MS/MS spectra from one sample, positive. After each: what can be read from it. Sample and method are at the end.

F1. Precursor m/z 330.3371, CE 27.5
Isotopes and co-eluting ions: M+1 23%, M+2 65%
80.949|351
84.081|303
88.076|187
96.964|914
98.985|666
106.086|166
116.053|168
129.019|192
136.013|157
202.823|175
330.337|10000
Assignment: Tentative composition C20H44NO2+. Elutes at 21 s.

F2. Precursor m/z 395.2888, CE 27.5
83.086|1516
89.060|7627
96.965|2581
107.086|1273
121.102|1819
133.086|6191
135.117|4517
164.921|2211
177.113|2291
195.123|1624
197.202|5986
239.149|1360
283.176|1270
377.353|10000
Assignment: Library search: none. Formula: undetermined. By mass alone: 133.086 C6H13O3+, 107.086 C8H11+, 89.060 C4H9O2+, 83.086 C6H11+. Often a marker: 133.086 (polyethylene glycol unit), 89.060 (polyethylene glycol unit); isomers are possible. The spectrum may be mixed. Elutes at 21 s.

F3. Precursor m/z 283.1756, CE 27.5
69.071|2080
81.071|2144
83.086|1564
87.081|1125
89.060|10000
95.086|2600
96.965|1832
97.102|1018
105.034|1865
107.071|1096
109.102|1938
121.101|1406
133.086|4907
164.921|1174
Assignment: Tentatively Hexaethylene glycol, OCCOCCOCCOCCOCCOCCO (C12H26O7, [M+H]+). Confidence 0.56. The spectrum may be mixed. Elutes at 21 s.
Assigned peaks: m/z 69.071 C5H9+ | m/z 81.071 C6H9+ | m/z 83.086 C6H11+ | m/z 87.081 C5H11O+ | m/z 89.060 C4H9O2+ | m/z 95.086 C7H11+ | m/z 97.102 C7H13+ | m/z 105.034 C7H5O+ | m/z 107.071 C4H11O3+ | m/z 109.102 C8H13+ | m/z 133.086 C6H13O3+
Candidates for C12H26O7 [M+H]+, with the chance of each: Hexaethylene glycol, OCCOCCOCCOCCOCCOCCO (0.56) | none of these (0.44)

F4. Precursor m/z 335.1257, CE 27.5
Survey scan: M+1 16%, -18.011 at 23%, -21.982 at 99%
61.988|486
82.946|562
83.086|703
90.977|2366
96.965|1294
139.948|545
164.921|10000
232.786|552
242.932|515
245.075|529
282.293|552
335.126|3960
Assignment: The ion is C19H20NaO4+. This ion alone may not settle the call. Some main peaks are unassigned, so the spectrum may be mixed. Elutes at 37 s.

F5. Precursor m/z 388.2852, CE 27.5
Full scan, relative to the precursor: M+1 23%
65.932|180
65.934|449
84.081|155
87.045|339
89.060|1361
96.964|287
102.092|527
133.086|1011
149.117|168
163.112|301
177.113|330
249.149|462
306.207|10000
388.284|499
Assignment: Tentative composition C24H38NO3+. Confidence 0.51. Elutes at 58 s.
Assigned peaks: m/z 102.092 C5H12NO+ | m/z 249.149 C15H21O3+ | m/z 306.207 C18H28NO3+ | m/z 388.284 C24H38NO3+ (precursor)

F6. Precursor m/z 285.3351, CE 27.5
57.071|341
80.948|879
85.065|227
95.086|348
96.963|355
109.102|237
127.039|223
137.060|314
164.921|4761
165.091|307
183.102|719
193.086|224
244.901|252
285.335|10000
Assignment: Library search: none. Formula: undetermined. By mass alone: 57.071 C4H9+. The spectrum may be mixed. Elutes at 69 s.

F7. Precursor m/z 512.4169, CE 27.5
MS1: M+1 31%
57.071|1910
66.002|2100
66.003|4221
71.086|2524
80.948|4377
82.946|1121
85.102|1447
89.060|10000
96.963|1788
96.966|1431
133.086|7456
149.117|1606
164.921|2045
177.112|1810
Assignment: Ion C26H58NO8+, likely [M+NH4]+ of C26H54O8; structure open. Confidence 0.77. Elutes at 72 s.
Assigned peaks: m/z 57.071 C4H9+ | m/z 71.086 C5H11+ | m/z 85.102 C6H13+ | m/z 89.060 C4H9O2+ | m/z 133.086 C6H13O3+ | m/z 149.117 C7H17O3+ | m/z 177.112 C8H17O4+
Candidates for C26H54O8 [M+NH4]+, with the chance of each: Dodecylheptaglycol, CCCCCCCCCCCCOCCOCCOCCOCCOCCOCCOCCO (0.39) | CCCCCCOCCOCCOCCOCCOCCOCCOCCOCCCCCC (0.04) | none of these (0.57)

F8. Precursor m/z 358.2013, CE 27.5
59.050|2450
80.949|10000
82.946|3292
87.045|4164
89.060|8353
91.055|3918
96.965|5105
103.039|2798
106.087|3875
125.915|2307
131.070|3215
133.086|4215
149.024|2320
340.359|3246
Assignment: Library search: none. Formula: undetermined. By mass alone: 133.086 C6H13O3+, 131.070 C6H11O3+, 106.087 C4H12NO2+, 103.039 C4H7O3+, 91.055 C7H7+, 89.060 C4H9O2+, 87.045 C4H7O2+, 59.050 C3H7O+. Often a marker: 133.086 (polyethylene glycol unit), 91.055 (benzyl or tropylium), 89.060 (polyethylene glycol unit); isomers are possible. The spectrum may be mixed. Elutes at 73 s.

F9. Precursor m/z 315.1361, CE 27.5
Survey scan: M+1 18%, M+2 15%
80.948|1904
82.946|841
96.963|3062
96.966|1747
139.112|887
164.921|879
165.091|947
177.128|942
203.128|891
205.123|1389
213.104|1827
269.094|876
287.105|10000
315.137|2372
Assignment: Ion C17H24KO3+, likely [M+K]+ of C17H24O3; structure open. This ion alone may not settle the call. Confidence 0.76. Elutes at 80 s.
Assigned peaks: m/z 139.112 C9H15O+ | m/z 165.091 C10H13O2+ | m/z 177.128 C12H17O+ | m/z 205.123 C13H17O2+ | m/z 213.104 C13H18K+ | m/z 269.094 C15H18KO2+ | m/z 287.105 C15H20KO3+ | m/z 315.137 C17H24KO3+ (precursor)

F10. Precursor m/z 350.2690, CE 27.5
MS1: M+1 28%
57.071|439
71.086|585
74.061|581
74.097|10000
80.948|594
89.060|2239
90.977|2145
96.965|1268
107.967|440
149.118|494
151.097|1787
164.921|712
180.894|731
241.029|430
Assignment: Tentative composition C21H36NO3+. Confidence 0.88. Elutes at 91 s.
Assigned peaks: m/z 57.071 C4H9+ | m/z 71.086 C5H11+ | m/z 74.061 C3H8NO+ | m/z 74.097 C4H12N+ | m/z 149.118 C7H17O3+

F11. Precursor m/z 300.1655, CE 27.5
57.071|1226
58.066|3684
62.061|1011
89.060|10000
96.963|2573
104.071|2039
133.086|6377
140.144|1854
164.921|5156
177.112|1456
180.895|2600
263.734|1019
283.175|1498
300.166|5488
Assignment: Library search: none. Formula: undetermined. By mass alone: 133.086 C6H13O3+, 104.071 C4H10NO2+, 89.060 C4H9O2+, 62.061 C2H8NO+. Often a marker: 133.086 (polyethylene glycol unit), 89.060 (polyethylene glycol unit); isomers are possible. The spectrum may be mixed. Elutes at 93 s.

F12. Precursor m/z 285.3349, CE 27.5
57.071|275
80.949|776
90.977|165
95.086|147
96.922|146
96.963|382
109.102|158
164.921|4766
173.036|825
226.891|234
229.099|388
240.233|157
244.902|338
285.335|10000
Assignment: The ion is C19H42N+. The selected precursor is its M+1 isotope peak. The spectrum may be mixed. Elutes at 104 s.

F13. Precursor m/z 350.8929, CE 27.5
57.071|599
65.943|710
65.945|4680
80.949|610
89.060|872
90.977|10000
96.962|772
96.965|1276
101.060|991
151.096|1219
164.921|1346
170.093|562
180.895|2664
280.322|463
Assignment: Likely inorganic or metal-containing ion. Confidence 0.80. Elutes at 110 s.

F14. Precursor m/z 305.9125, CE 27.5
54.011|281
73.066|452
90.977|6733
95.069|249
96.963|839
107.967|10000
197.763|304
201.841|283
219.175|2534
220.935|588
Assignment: Likely inorganic or metal-containing ion. Confidence 0.80. Elutes at 110 s.

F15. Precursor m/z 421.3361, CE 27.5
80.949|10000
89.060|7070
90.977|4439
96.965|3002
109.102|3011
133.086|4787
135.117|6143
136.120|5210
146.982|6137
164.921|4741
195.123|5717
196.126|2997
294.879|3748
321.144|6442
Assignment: The ion is C22H46NO6+. The selected precursor is its M+1 isotope peak. The spectrum may be mixed. Elutes at 118 s.

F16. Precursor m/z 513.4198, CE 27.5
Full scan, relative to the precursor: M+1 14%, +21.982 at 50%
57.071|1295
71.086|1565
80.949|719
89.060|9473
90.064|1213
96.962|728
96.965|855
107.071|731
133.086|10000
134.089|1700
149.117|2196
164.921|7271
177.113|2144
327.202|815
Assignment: Ion C26H58NO8+, likely [M+NH4]+ of C26H54O8; structure open. Class: Organooxygen compounds. The selected precursor is its M+1 isotope peak. Confidence 0.89. Elutes at 134 s.

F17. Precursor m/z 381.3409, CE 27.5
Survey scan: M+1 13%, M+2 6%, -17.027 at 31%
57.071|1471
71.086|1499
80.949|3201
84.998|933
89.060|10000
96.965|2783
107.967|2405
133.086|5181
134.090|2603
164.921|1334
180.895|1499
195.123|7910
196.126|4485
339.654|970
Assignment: Tentatively 3,6,9,12-Tetraoxatetracosan-1-ol, CCCCCCCCCCCCOCCOCCOCCOCCO or a related isomer (C20H42O5, [M+NH4]+). Class: Organooxygen compounds. The selected precursor is its M+1 isotope peak. Confidence 0.55. Elutes at 148 s.

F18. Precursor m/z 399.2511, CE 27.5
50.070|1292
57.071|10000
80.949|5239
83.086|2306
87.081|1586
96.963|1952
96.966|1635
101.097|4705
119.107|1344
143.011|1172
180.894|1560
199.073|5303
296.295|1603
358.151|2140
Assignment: [M+H]+ of C18H39O7P, probably Tri(butoxyethyl)phosphate, CCCCOCCOP(=O)(OCCOCCCC)OCCOCCCC. Class: Organic phosphoric acids and derivatives. Confidence 0.78. The spectrum may be mixed. Elutes at 164 s.
Assigned peaks: m/z 57.071 C4H9+ (piece *CCCC) | m/z 83.086 C6H11+ | m/z 87.081 C5H11O+ (piece *COCCCC) | m/z 101.097 C6H13O+ (piece *CCOCCCC) | m/z 119.107 C6H15O2+ (piece *OCCOCCCC) | m/z 143.011 C2H8O5P+ | m/z 199.073 C6H16O5P+
Candidates for C18H39O7P [M+H]+, with the chance of each: Tri(butoxyethyl)phosphate, CCCCOCCOP(=O)(OCCOCCCC)OCCOCCCC (0.78) | none of these (0.22)

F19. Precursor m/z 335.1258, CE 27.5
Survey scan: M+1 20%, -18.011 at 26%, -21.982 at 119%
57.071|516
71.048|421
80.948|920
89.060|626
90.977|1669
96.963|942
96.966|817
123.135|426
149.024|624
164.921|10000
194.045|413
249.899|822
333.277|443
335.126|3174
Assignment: The ion is C19H20NaO4+. This ion alone may not settle the call. Some main peaks are unassigned, so the spectrum may be mixed. Elutes at 166 s.

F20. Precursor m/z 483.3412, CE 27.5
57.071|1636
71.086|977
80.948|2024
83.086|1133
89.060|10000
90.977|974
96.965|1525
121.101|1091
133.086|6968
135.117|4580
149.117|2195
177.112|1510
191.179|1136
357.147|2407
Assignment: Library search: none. Formula: undetermined. By mass alone: 149.117 C7H17O3+, 133.086 C6H13O3+, 89.060 C4H9O2+, 83.086 C6H11+, 71.086 C5H11+. Often a marker: 133.086 (polyethylene glycol unit), 89.060 (polyethylene glycol unit); isomers are possible. The spectrum may be mixed. Elutes at 172 s.

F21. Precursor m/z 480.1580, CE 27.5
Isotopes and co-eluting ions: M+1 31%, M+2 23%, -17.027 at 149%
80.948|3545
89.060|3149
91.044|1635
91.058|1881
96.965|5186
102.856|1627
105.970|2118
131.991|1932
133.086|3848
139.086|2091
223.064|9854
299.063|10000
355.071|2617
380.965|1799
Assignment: Tentative composition C23H25F3N3O3S+. This ion alone may not settle the call. Confidence 0.73. Elutes at 174 s.
Assigned peaks: m/z 91.058 C4H11S+ | m/z 299.063 C16H9F2N2O2+

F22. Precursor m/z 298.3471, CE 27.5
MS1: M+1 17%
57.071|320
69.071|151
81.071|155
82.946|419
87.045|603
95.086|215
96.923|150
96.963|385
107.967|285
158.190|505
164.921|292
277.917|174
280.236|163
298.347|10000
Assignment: Tentative composition C20H44N+. Elutes at 185 s.

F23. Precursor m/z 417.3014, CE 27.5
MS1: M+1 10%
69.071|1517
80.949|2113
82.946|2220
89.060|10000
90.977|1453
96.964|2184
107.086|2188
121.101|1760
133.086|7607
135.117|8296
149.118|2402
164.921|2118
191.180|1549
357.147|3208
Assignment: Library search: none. Formula: undetermined. By mass alone: 149.118 C7H17O3+, 133.086 C6H13O3+, 107.086 C8H11+, 89.060 C4H9O2+, 69.071 C5H9+. Often a marker: 133.086 (polyethylene glycol unit), 89.060 (polyethylene glycol unit); isomers are possible. Elutes at 227 s.

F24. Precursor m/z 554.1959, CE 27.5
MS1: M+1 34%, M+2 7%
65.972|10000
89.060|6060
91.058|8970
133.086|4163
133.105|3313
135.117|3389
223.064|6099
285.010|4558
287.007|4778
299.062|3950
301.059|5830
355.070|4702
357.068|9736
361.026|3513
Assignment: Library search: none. Formula: undetermined. By mass alone: 133.086 C6H13O3+, 89.060 C4H9O2+. Often a marker: 133.086 (polyethylene glycol unit), 89.060 (polyethylene glycol unit); isomers are possible. Elutes at 415 s.

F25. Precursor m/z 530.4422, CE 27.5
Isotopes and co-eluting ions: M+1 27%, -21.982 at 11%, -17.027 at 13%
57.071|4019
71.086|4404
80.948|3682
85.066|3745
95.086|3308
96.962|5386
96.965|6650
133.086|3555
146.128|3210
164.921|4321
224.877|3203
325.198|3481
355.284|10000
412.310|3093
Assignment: Tentative composition C30H60NO6+. Some main peaks are unassigned, so the spectrum may be mixed. Elutes at 486 s.

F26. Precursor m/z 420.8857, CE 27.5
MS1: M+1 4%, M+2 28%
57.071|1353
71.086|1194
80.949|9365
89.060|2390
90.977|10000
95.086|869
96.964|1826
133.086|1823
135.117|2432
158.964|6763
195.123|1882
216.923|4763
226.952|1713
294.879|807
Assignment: Likely inorganic or metal-containing ion. Confidence 0.80. Elutes at 596 s.

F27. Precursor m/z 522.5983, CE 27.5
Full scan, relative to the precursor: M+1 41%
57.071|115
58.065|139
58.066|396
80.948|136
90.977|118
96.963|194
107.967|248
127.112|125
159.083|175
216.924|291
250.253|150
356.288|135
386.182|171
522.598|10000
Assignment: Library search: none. Formula: undetermined. By mass alone: 127.112 C8H15O+, 58.065 C3H8N+. Elutes at 596 s.

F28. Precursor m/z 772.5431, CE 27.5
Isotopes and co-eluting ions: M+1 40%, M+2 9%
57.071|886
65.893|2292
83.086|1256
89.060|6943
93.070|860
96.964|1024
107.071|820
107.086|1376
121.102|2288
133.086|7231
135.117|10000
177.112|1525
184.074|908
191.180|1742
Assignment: Tentative composition C38H78NO14+. The call may need more than this one scan. Confidence 0.80. Elutes at 599 s.
Assigned peaks: m/z 57.071 C4H9+ | m/z 83.086 C6H11+ | m/z 89.060 C4H9O2+ | m/z 93.070 C7H9+ | m/z 107.071 C4H11O3+ | m/z 107.086 C8H11+ | m/z 133.086 C6H13O3+ | m/z 177.112 C8H17O4+ | m/z 191.180 C14H23+

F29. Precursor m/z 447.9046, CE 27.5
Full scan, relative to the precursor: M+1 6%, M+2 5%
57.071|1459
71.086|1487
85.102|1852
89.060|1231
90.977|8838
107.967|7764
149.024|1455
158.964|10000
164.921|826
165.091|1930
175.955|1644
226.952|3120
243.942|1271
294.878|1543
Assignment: Likely inorganic or metal-containing ion. Confidence 0.80. Elutes at 607 s.

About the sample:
Organism: Homo sapiens
Instrument: Thermo Q Exactive Orbitrap
This injection: material: adipose tissue; clinical group: healthy; extract: hexane phase (neutral lipids); extraction phase: HEX; sample source: Abdominal WAT; chromatography: Reversed phase; Thermo Accucore C18 (150 x 2.1mm,2.6um)
Title: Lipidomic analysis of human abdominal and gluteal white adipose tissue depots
